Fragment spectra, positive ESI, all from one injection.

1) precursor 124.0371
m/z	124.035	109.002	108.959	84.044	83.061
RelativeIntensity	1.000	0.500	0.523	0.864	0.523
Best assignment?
Ion formula probably C4H7NNaO2+. It comes off at 6.7 min.

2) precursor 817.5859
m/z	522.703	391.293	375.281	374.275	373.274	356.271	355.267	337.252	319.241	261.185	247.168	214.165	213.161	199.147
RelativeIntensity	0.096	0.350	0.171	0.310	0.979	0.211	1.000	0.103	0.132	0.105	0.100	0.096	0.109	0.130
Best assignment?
Ion formula probably C48H81O10+. (p = 0.80). It comes off at 3.6 min.
Peaks: 199.147 C15H19+ | 213.161 C16H21+ | 247.168 C16H23O2+ | 261.185 C17H25O2+ | 319.241 C24H31+ | 337.252 C24H33O+ | 355.267 C24H35O2+ | 373.274 C24H37O3+

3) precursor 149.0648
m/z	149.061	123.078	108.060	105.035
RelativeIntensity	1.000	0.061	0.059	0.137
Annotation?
Ion formula probably C6H13O2S+. A better scan would help confirm this. (p = 0.69). It comes off at 7.6 min.
Peaks: 105.035 C4H9OS+ | 149.061 precursor

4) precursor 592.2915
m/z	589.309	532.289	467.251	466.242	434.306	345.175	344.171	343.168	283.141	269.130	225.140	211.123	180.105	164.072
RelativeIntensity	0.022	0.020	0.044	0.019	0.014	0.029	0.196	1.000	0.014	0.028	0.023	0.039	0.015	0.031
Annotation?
Likely formula C29H47NO8S ([M+Na]+, ion C29H47NNaO8S+). Class: Steroids and steroid derivatives. Another ion of the same compound would help confirm this. (p = 0.88). It comes off at 3.9 min.
Peaks: 343.168 C19H28NaO2S+

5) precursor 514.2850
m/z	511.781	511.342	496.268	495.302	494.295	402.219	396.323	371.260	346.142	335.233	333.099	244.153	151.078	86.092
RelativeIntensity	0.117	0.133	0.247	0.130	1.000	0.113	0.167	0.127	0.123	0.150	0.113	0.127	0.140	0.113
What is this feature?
Ion formula probably C26H44NO7S+. A better scan would help confirm this. Much of the strong signal is not assigned to this ion. It comes off at 3.5 min.

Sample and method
Organism or sample type: Homo sapiens
Instrument: impact
Clinical group: healthy
Time: day 0
Method: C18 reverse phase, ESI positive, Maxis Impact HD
Material: feces
Extract: ethanol-water (9:1)
Data set: Malawi Legume Study
